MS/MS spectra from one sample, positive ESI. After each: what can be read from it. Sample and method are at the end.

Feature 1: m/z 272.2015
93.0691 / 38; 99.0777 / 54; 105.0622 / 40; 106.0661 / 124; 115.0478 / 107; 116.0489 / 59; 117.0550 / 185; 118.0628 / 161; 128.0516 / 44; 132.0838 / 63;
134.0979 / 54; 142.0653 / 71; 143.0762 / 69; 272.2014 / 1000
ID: By mass alone: 142.0653 C10H8N+, 116.0489 C8H6N+. No formula scored well. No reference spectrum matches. RT 1033 s.

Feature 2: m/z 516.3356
108.0441 / 545 C6H6NO+; 109.0504 / 24; 126.0533 / 252 C6H8NO2+; 127.0571 / 21; 462.2998 / 39 C30H40NO3+ loss of 3 H2O; 463.2965 / 26; 480.3119 / 95 C30H42NO4+ loss of 2 H2O; 481.3160 / 30; 483.3918 / 40; 498.3200 / 323 C30H44NO5+ loss of H2O;
499.3260 / 101; 501.4002 / 34; 514.3356 / 18; 516.3312 / 1000 C30H46NO6+ precursor
ID: Best ion formula, uncertain: C30H46NO6+. RT 1035 s.

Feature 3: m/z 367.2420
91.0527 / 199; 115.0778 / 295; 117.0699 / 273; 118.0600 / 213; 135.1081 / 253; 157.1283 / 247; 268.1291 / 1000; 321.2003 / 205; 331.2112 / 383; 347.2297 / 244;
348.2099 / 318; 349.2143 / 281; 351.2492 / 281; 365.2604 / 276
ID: Losses from the precursor: HF to 347.2297. By mass alone: 117.0699 C9H9+. No formula scored well. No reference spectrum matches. RT 1049 s.

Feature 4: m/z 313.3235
93.0651 / 39; 95.0790 / 53; 105.0719 / 57; 109.0385 / 40; 109.0935 / 42; 119.0825 / 35; 268.2629 / 1000 C17H34NO+ loss of C2H7N; 269.2650 / 251; 272.0645 / 64; 276.2067 / 38;
277.2125 / 93; 282.2127 / 46; 293.2117 / 51; 313.3195 / 829 C19H41N2O+ precursor
ID: Likely formula C19H40N2O ([M+H]+, ion C19H41N2O+). RT 1057 s.

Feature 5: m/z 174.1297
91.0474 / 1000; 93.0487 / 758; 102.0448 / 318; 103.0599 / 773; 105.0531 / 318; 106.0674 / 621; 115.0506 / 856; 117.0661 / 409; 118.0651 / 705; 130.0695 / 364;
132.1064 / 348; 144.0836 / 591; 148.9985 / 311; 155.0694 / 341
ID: Losses from the precursor: C4H8 to 118.0651. No formula scored well. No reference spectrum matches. RT 1062 s.

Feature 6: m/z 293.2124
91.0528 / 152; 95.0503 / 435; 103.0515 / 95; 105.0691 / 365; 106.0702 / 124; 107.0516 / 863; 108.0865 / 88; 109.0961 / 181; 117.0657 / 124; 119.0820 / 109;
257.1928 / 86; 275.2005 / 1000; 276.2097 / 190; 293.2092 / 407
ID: Best ion formula, uncertain: C18H29O3+. RT 1063 s.

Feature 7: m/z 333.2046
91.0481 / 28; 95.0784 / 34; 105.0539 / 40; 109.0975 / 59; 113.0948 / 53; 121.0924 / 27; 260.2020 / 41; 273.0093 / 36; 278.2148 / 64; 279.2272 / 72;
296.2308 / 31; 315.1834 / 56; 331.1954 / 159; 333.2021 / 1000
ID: By mass alone: 105.0539 C4H9O3+. No formula scored well. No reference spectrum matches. RT 1063 s.

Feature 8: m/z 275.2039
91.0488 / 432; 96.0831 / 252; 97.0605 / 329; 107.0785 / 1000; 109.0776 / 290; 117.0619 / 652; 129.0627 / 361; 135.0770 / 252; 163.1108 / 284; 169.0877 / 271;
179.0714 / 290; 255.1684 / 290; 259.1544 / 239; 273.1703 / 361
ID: Best ion formula, uncertain: C18H27O2+. Another ion of the same compound would help confirm this. Some main peaks are unassigned, so the spectrum may be mixed. RT 1064 s.

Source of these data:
Instrument: micrOTOF-Q II
Preparation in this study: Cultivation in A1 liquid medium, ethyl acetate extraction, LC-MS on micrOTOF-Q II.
Run details: material: bacterial culture extract; extract: ethyl acetate; method: micrOTOF-Q II; run type: medium control; medium: A1 liquid medium
Dataset: Marine Bacteria from Sao / Brazil
Accession: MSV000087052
